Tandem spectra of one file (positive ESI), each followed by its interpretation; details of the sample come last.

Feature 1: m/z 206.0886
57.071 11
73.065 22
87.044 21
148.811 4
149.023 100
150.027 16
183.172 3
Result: Tentatively Monobutyl phthalate, CCCCOC(=O)c1ccccc1C(=O)O (C12H14O4, [M+H-H2O]+). The selected precursor is its M+1 isotope peak. Observed at 9.0 min.

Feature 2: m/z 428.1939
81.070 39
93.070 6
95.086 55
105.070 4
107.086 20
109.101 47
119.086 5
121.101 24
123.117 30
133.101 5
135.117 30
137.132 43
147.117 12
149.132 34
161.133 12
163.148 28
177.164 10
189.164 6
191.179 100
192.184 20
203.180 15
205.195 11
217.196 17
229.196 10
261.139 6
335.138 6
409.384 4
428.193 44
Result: Tentative composition C24H27N3NaO3+. Another ion of the same compound would help confirm this. Observed at 9.0 min.
Assigned peaks: 81.070 C6H9+ | 93.070 C7H9+ | 95.086 C7H11+ | 105.070 C8H9+ | 107.086 C8H11+ | 109.101 C8H13+ | 119.086 C9H11+ | 121.101 C9H13+ | 123.117 C9H15+ | 133.101 C10H13+ | 135.117 C10H15+ | 137.132 C10H17+ | 147.117 C11H15+ | 149.132 C11H17+ | 161.133 C12H17+ | 163.148 C12H19+ | 177.164 C13H21+ | 189.164 C14H21+ | 191.179 C14H23+ | 203.180 C15H23+ | 261.139 C18H17N2+ | 428.193 C24H27N3NaO3+ (precursor)

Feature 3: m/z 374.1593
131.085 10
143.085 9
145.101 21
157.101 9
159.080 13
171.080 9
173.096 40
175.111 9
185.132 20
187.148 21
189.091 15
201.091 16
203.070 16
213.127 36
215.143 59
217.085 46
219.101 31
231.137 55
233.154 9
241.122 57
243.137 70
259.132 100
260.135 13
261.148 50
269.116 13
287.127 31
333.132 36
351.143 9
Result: Tentative composition C20H24NO6+. Observed at 9.0 min.
Assigned peaks: 131.085 C10H11+ | 143.085 C11H11+ | 145.101 C11H13+ | 157.101 C12H13+ | 159.080 C11H11O+ | 171.080 C12H11O+ | 173.096 C12H13O+ | 175.111 C12H15O+ | 185.132 C14H17+ | 187.148 C14H19+ | 189.091 C12H13O2+ | 201.091 C13H13O2+ | 203.070 C12H11O3+ | 213.127 C15H17O+ | 215.143 C15H19O+ | 217.085 C13H13O3+ | 219.101 C13H15O3+ | 231.137 C15H19O2+ | 233.154 C15H21O2+ | 241.122 C16H17O2+ | 243.137 C16H19O2+ | 259.132 C16H19O3+ | 261.148 C16H21O3+ | 269.116 C17H17O3+ | 287.127 C17H19O4+ (loss of C3H5NO2) | 333.132 C18H21O6+ (loss of C2H3N)

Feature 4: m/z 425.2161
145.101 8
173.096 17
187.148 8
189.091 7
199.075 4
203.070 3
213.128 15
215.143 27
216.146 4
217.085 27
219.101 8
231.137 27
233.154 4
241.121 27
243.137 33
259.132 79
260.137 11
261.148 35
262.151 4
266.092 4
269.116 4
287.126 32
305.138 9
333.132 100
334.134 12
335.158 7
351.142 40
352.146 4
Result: Tentative composition C22H33O8+. Another ion of the same compound would help confirm this. Observed at 9.0 min.
Assigned peaks: 145.101 C11H13+ | 173.096 C12H13O+ | 187.148 C14H19+ | 189.091 C12H13O2+ | 199.075 C13H11O2+ | 213.128 C15H17O+ | 215.143 C15H19O+ | 217.085 C13H13O3+ | 219.101 C13H15O3+ | 231.137 C15H19O2+ | 243.137 C16H19O2+ | 259.132 C16H19O3+ | 261.148 C16H21O3+ | 305.138 C17H21O5+

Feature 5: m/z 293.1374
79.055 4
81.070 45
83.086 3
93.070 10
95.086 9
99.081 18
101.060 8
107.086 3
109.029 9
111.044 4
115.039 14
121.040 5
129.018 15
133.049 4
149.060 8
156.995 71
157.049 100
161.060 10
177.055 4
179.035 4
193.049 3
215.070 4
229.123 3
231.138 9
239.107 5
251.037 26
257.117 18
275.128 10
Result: Tentatively Cladosporin, CC1CCCC(CC2Cc3cc(O)cc(O)c3C(=O)O2)O1 or a related isomer (C16H20O5, [M+H]+). Observed at 9.0 min.
Assigned peaks: 81.070 C6H9+ | 93.070 C7H9+ | 95.086 C7H11+ | 99.081 C6H11O+ | 101.060 C5H9O2+ | 109.029 C6H5O2+ | 111.044 C6H7O2+ | 115.039 C5H7O3+ | 129.018 C5H5O4+ | 133.049 C5H9O4+ | 149.060 C9H9O2+ | 157.049 C7H9O4+ | 161.060 C10H9O2+ | 231.138 C15H19O2+ (loss of CH2O3) | 239.107 C16H15O2+ (loss of 3 H2O) | 257.117 C16H17O3+ (loss of 2 H2O) | 275.128 C16H19O4+ (loss of H2O)
Structure candidates for C16H20O5 [M+H]+, most likely first: Cladosporin, CC1CCCC(CC2Cc3cc(O)cc(O)c3C(=O)O2)O1 (0.25) | something else (0.75)

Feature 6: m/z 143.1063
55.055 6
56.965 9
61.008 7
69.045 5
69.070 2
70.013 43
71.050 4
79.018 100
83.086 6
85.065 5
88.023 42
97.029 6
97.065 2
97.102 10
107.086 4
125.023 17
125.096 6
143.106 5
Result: C8H15O2+; most likely C8H14O2 as [M+H]+. No structure assigned. Much of the strong signal is not assigned to this ion. Observed at 9.0 min.

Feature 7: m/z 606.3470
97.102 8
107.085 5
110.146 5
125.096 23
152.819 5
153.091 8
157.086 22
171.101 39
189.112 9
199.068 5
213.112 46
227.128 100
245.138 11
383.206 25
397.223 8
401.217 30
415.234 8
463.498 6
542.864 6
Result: Tentative composition C29H52NO12+. Observed at 9.0 min.
Assigned peaks: 97.102 C7H13+ | 107.085 C8H11+ | 125.096 C8H13O+ | 153.091 C9H13O2+ | 157.086 C8H13O3+ | 171.101 C9H15O3+ | 189.112 C9H17O4+ | 213.112 C11H17O4+ | 227.128 C12H19O4+ | 245.138 C12H21O5+ | 383.206 C20H31O7+ | 397.223 C21H33O7+ | 401.217 C20H33O8+ | 415.234 C21H35O8+

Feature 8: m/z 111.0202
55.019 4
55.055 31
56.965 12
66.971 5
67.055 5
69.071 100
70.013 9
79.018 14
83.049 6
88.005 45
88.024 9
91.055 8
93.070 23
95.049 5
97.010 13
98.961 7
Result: Tentative composition C4H8KO+. Another ion of the same compound would help confirm this. Much of the strong signal is not assigned to this ion. Observed at 9.0 min.

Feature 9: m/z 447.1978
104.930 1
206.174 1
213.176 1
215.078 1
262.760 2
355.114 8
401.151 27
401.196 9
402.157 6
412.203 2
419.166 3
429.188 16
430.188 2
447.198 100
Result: Tentative composition C22H32NaO8+. Observed at 9.0 min.

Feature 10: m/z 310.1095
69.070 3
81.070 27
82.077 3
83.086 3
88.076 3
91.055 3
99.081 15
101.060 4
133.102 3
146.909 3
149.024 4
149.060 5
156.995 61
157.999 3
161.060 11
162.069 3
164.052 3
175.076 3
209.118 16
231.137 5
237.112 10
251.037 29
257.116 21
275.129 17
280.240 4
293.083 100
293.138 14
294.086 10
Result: Tentative composition C15H20NO4S+. Observed at 9.0 min.
Assigned peaks: 81.070 C6H9+ | 99.081 C6H11O+ | 101.060 C5H9O2+ | 149.024 C8H5O3+ | 149.060 C9H9O2+ | 156.995 C6H5O3S+ | 161.060 C10H9O2+ | 209.118 C12H17O3+ | 231.137 C15H19O2+ (loss of HNO2S) | 237.112 C13H17O4+ (loss of C2H3NS) | 251.037 C12H11O4S+ (loss of C3H9N) | 293.083 C15H17O4S+ (loss of NH3)

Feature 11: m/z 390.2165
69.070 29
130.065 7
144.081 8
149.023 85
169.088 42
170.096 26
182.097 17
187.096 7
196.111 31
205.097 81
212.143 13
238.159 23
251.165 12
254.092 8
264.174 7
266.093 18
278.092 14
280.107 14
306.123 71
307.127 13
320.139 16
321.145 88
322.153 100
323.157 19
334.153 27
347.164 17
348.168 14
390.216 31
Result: Tentative composition C24H28N3O2+. Observed at 9.0 min.
Assigned peaks: 69.070 C5H9+ | 130.065 C9H8N+ | 144.081 C10H10N+ | 169.088 C12H11N+• | 170.096 C12H12N+ | 182.097 C13H12N+ | 196.111 C14H14N+ | 205.097 C11H13N2O2+ | 212.143 C15H18N+ | 238.159 C17H20N+ | 254.092 C14H12N3O2+ | 264.174 C19H22N+ | 266.093 C15H12N3O2+ | 278.092 C16H12N3O2+ | 280.107 C16H14N3O2+ | 306.123 C18H16N3O2+ (loss of C6H12) | 320.139 C19H18N3O2+ (loss of C5H10) | 347.164 C21H21N3O2+• | 390.216 C24H28N3O2+ (precursor)
Structure candidates for C24H27N3O2 [M+H]+, most likely first: C=CC(C)(C)c1[nH]c2cc(CC=C(C)C)ccc2c1C=c1nc(O)c(=C)nc1O (0.20) | C=CC(C)(C)c1[nH]c2c(CC=C(C)C)cccc2c1C=c1nc(O)c(=C)[nH]c1=O (0.11) | C=CC(C)(C)c1[nH]c2ccc(CC=C(C)C)cc2c1C=c1nc(O)c(=C)[nH]c1=O (0.10) | CC(C)=CCOc1[nH]c2ccccc2c1C=Nc1ccc(N2CCOCC2)cc1 (in silico) (0.03) | something else (0.56)

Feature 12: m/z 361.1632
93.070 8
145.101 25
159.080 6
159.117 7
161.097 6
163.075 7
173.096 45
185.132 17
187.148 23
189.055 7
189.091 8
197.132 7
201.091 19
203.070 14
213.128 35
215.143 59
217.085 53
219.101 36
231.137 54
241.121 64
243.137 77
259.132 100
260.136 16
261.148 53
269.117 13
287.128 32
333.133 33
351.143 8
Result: C20H25O6+; most likely C20H24O6 as [M+H]+. No structure assigned. Observed at 9.0 min.
Assigned peaks: 93.070 C7H9+ | 145.101 C11H13+ | 159.080 C11H11O+ | 159.117 C12H15+ | 161.097 C11H13O+ | 163.075 C10H11O2+ | 173.096 C12H13O+ | 185.132 C14H17+ | 187.148 C14H19+ | 189.055 C11H9O3+ | 189.091 C12H13O2+ | 197.132 C15H17+ | 201.091 C13H13O2+ | 203.070 C12H11O3+ | 213.128 C15H17O+ | 215.143 C15H19O+ | 217.085 C13H13O3+ | 219.101 C13H15O3+ | 231.137 C15H19O2+ | 243.137 C16H19O2+ | 259.132 C16H19O3+ | 261.148 C16H21O3+ | 269.117 C17H17O3+ (loss of C3H8O3) | 287.128 C17H19O4+ (loss of C3H6O2) | 333.133 C18H21O6+ (loss of C2H4)

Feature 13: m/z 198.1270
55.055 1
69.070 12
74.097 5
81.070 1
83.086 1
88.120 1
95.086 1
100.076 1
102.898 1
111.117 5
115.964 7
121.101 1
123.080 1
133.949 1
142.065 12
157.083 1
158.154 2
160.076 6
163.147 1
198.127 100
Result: Tentative composition C14H16N+. This scan alone may not settle the call. Observed at 9.0 min.
Assigned peaks: 55.055 C4H7+ | 69.070 C5H9+ | 81.070 C6H9+ | 83.086 C6H11+ | 95.086 C7H11+ | 121.101 C9H13+ (loss of C5H3N) | 142.065 C10H8N+ (loss of C4H8) | 198.127 C14H16N+ (precursor)

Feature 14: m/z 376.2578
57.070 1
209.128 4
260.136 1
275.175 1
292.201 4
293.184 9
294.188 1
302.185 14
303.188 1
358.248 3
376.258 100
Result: Likely CC(C)(C)C(=O)Nc1cc(NC(=O)C(C)(C)C)cc(NC(=O)C(C)(C)C)c1 (C21H33N3O3, [M+H]+). Class: Benzene and substituted derivatives. Observed at 9.0 min.
Assigned peaks: 57.070 C4H9+ | 209.128 C11H17N2O2+ | 275.175 C16H23N2O2+ | 292.201 C16H26N3O2+ (loss of C5H8O) | 302.185 C17H24N3O2+ (loss of C4H10O) | 358.248 C21H32N3O2+ (loss of H2O) | 376.258 C21H34N3O3+ (precursor)
Structure candidates for C21H33N3O3 [M+H]+, most likely first: CC(C)(C)C(=O)Nc1cc(NC(=O)C(C)(C)C)cc(NC(=O)C(C)(C)C)c1 (0.76) | something else (0.24)

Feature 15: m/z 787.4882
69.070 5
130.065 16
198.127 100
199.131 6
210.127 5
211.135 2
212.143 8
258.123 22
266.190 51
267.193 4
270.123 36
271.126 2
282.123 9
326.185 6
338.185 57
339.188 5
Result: C48H63N6O4+; most likely C24H31N3O2 as [2M+H]+. No structure assigned. Another ion of the same compound would help confirm this. Observed at 9.0 min.
Assigned peaks: 69.070 C5H9+ | 130.065 C9H8N+ | 198.127 C14H16N+ | 210.127 C15H16N+ | 212.143 C15H18N+ | 258.123 C14H16N3O2+ | 266.190 C19H24N+ | 270.123 C15H16N3O2+ | 282.123 C16H16N3O2+

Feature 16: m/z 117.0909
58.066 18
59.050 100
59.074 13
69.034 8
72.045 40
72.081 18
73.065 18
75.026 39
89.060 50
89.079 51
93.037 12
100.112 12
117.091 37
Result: Tentative composition C6H13O2+. May be an in-source fragment. Observed at 9.1 min.

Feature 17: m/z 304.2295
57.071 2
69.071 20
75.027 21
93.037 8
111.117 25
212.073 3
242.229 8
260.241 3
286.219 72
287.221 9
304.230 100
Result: Mass differences fit H2O to 286.219. Formula candidates: C16H34NO2S+ (score 0.59, explains 78%). The first would be C16H33NO2S as [M+H]+. If C16H34NO2S+: main product ions: 286.219 C16H32NOS+, 260.241 C15H34NS+, 111.117 C8H15+, 93.037 C3H9OS+, 75.027 C3H7S+, 69.071 C5H9+. Observed at 9.1 min.

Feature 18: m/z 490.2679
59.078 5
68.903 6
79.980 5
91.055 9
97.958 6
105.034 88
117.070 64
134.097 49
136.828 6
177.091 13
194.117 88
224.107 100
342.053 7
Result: C29H36N3O4+; most likely C29H32N2O4 as [M+NH4]+. No structure assigned. Observed at 9.1 min.
Assigned peaks: 91.055 C7H7+ | 105.034 C7H5O+ | 117.070 C9H9+ | 134.097 C9H12N+ | 177.091 C11H13O2+ | 194.117 C11H16NO2+ | 224.107 C15H14NO+
Structure candidates for C29H32N2O4 [M+NH4]+, most likely first: CC(=O)OCC(Cc1ccccc1)NC(=O)C(CCCc1ccccc1)NC(=O)c1ccccc1 (in silico) (0.13) | something else (0.87)

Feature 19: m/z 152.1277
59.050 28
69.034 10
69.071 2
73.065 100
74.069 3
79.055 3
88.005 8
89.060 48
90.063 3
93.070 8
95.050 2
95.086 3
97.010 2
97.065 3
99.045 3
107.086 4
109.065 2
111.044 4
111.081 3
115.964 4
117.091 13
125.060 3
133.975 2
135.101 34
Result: Likely 2-(2-Ethoxyethoxy)ethanol, CCOCCOCCO (C6H14O3, [M+NH4]+). Class: Organooxygen compounds. Observed at 9.1 min.
Assigned peaks: 59.050 C3H7O+ (loss of C3H11NO2) | 69.034 C4H5O+ (loss of C2H13NO2) | 73.065 C4H9O+ (loss of C2H9NO2) | 89.060 C4H9O2+ (loss of C2H9NO) | 117.091 C6H13O2+ (loss of H2O + NH3) | 135.101 C6H15O3+ (loss of NH3)
Structure candidates for C6H14O3 [M+NH4]+, most likely first: 2-(2-Ethoxyethoxy)ethanol, CCOCCOCCO (0.79) | something else (0.21)

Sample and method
Listed for the study as a whole: Bacteria, Fungi
Mass spectrometer: Q Exactive Plus
Setting: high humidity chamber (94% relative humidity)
Material: building material coupon swab
Data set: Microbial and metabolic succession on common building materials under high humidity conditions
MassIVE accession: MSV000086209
